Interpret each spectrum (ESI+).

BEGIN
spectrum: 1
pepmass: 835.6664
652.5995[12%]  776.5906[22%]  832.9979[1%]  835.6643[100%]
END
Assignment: Probably SM 42:2;O2, C47H93N2O6P, as [M+Na]+. It comes off at 459 s.
Peak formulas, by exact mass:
m/z 835.6643 C47H93N2NaO6P+ precursor
m/z 776.5906 C44H84NNaO6P+ (C3H9N lost)

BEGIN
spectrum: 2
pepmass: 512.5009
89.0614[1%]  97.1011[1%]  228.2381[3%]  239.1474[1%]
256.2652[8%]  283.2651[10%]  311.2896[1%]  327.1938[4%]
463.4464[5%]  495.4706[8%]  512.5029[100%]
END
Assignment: Best ion formula, uncertain: C32H66NO3+. This scan alone may not settle the call. It comes off at 455 s.

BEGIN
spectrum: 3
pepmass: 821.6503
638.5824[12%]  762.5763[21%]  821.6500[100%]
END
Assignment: Ion C46H91N2NaO6P+, likely [M+Na]+ of C46H91N2O6P; structure open. Likely class: Sphingolipids. It comes off at 446 s.
Peak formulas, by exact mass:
m/z 821.6500 C46H91N2NaO6P+ precursor
m/z 762.5763 C43H82NNaO6P+ (C3H9N lost)

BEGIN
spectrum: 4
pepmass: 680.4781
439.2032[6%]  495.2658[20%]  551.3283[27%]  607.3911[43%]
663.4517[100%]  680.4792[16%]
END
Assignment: Tentatively Tris(2,4-di-tert-butylphenyl)phosphate, CC(C)(C)c1ccc(OP(=O)(Oc2ccc(C(C)(C)C)cc2C(C)(C)C)Oc2ccc(C(C)(C)C)cc2C(C)(C)C)c(C(C)(C)C)c1 (C42H63O4P, [M+NH4]+). Likely class: Organic phosphoric acids and derivatives. It comes off at 453 s.
Peak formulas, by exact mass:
m/z 680.4792 C42H67NO4P+ precursor
m/z 663.4517 C42H64O4P+ (NH3 lost)
m/z 607.3911 C38H56O4P+ (C4H11N lost)
m/z 551.3283 C34H48O4P+
m/z 495.2658 C30H40O4P+
m/z 439.2032 C26H32O4P+
Candidates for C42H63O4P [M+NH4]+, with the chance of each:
0.59 Tris(2,4-di-tert-butylphenyl)phosphate, CC(C)(C)c1ccc(OP(=O)(Oc2ccc(C(C)(C)C)cc2C(C)(C)C)Oc2ccc(C(C)(C)C)cc2C(C)(C)C)c(C(C)(C)C)c1
0.04 tris(3,5-ditert-butylphenyl) phosphate, CC(C)(C)c1cc(OP(=O)(Oc2cc(C(C)(C)C)cc(C(C)(C)C)c2)Oc2cc(C(C)(C)C)cc(C(C)(C)C)c2)cc(C(C)(C)C)c1
0.37 none of these

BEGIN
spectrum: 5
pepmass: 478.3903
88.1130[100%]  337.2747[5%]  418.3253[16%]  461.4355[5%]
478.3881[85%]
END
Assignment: Composition C29H52NO4+; not identified further. This scan alone may not settle the call. It comes off at 468 s.
Peak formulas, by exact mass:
m/z 478.3881 C29H52NO4+ precursor
m/z 337.2747 C21H37O3+
m/z 88.1130 C5H14N+

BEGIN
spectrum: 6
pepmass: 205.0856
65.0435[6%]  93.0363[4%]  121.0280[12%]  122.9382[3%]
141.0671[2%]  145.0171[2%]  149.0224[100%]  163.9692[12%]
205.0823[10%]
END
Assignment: [M+H-H2O]+ of C12H14O4; probably Monobutyl phthalate, CCCCOC(=O)c1ccccc1C(=O)O or a near isomer. Likely class: Benzene and substituted derivatives. It comes off at 452 s.
Peak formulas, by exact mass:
m/z 149.0224 C8H5O3+ (C4H8 lost)
m/z 121.0280 C7H5O2+ (C5H8O lost)
Candidates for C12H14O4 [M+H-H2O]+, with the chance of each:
0.39 Monobutyl phthalate, CCCCOC(=O)c1ccccc1C(=O)O
0.61 none of these

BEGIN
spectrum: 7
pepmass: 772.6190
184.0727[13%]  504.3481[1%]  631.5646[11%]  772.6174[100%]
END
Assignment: Ion C44H87NO7P+, likely [M+H]+ of C44H86NO7P; structure open. Likely class: Glycerophospholipids. It comes off at 451 s.
Peak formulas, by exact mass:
m/z 772.6174 C44H87NO7P+ precursor
m/z 631.5646 C41H75O4+
m/z 504.3481 C26H51NO6P+
m/z 184.0727 C5H15NO4P+

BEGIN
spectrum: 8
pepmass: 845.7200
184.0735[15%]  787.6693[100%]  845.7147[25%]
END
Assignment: Probably HexCer 42:1;O3, C48H93NO9, as [M+NH4]+. This scan alone may not settle the call. It comes off at 461 s.
Peak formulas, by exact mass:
m/z 845.7147 C48H97N2O9+ precursor
m/z 787.6693 C46H91O9+ (C2H6N2 lost)
m/z 184.0735 C9H12O4+•

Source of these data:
Sample metadata: method: positive mode QTOF lipidomics; run type: pooled QC
Title: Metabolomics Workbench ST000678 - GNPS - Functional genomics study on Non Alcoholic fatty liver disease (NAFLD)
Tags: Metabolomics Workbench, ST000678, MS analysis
